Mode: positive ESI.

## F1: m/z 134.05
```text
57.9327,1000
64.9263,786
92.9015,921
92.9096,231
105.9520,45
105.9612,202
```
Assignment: Likely inorganic or metal-containing ion. This scan alone may not settle the call. It comes off at 1107 s.

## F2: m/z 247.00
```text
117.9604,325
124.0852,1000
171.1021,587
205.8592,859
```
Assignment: Likely inorganic or metal-containing ion. This scan alone may not settle the call. It comes off at 1108 s.

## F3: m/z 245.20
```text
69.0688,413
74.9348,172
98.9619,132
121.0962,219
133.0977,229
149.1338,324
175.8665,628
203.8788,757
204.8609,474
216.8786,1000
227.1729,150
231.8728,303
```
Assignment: Likely inorganic or metal-containing ion. This scan alone may not settle the call. It comes off at 1108 s.

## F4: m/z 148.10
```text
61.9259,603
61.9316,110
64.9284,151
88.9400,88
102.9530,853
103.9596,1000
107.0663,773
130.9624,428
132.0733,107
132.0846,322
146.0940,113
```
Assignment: Likely inorganic or metal-containing ion. It comes off at 1107 s.

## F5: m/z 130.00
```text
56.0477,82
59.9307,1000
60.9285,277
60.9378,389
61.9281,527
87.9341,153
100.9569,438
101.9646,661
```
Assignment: Likely inorganic or metal-containing ion. It comes off at 1105 s.

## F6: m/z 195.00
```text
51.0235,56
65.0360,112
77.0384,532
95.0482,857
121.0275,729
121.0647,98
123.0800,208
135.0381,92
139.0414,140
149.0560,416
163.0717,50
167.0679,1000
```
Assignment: No annotation. It comes off at 1108 s.

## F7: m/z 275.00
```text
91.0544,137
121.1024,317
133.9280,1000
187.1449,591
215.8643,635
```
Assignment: Likely inorganic or metal-containing ion. This scan alone may not settle the call. It comes off at 1108 s.

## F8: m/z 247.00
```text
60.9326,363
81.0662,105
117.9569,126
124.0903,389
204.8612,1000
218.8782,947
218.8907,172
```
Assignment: Likely inorganic or metal-containing ion. This scan alone may not settle the call. It comes off at 1106 s.

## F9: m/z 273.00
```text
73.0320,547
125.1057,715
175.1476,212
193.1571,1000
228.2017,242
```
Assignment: Likely inorganic or metal-containing ion. This scan alone may not settle the call. It comes off at 1106 s.

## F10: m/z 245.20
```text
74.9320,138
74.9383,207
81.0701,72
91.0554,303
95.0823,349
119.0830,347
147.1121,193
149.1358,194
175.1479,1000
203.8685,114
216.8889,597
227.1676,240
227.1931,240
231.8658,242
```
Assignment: Likely inorganic or metal-containing ion. This scan alone may not settle the call. It comes off at 1106 s.

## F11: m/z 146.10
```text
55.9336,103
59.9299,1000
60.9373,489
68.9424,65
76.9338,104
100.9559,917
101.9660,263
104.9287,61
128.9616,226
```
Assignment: Likely inorganic or metal-containing ion. It comes off at 1104 s.

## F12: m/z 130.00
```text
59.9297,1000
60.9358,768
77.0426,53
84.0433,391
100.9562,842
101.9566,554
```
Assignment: Likely inorganic or metal-containing ion. It comes off at 1108 s.

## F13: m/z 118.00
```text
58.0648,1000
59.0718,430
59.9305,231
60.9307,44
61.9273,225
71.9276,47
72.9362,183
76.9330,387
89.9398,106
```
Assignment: Likely inorganic or metal-containing ion. This scan alone may not settle the call. It comes off at 1107 s.

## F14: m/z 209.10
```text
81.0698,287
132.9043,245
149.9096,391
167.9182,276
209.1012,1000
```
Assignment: Likely inorganic or metal-containing ion. This scan alone may not settle the call. It comes off at 1108 s.

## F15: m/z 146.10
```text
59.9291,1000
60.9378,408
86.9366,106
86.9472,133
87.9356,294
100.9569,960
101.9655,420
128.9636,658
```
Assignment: Likely inorganic or metal-containing ion. It comes off at 1107 s.

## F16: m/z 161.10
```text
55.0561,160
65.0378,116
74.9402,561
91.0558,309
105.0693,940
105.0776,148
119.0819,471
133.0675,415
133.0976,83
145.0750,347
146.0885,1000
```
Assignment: No confident match or formula. It comes off at 1105 s.

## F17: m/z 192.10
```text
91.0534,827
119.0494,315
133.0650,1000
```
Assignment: Likely inorganic or metal-containing ion. This scan alone may not settle the call. It comes off at 1104 s.

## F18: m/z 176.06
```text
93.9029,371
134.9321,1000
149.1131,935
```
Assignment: Likely inorganic or metal-containing ion. This scan alone may not settle the call. It comes off at 1106 s.

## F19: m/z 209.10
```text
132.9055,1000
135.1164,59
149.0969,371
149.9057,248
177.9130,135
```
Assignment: Likely inorganic or metal-containing ion. This scan alone may not settle the call. It comes off at 1105 s.

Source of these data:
Source: Mus musculus
Acquired on: ABI Sciex 5600 TripleTOF
This injection: material: serum; genotype: wild type; treatment: none (chow diet); chromatography: Reversed phase; ACQUITY UPLC BEH C18 (100 x 2.1mm,1.7um)
Study: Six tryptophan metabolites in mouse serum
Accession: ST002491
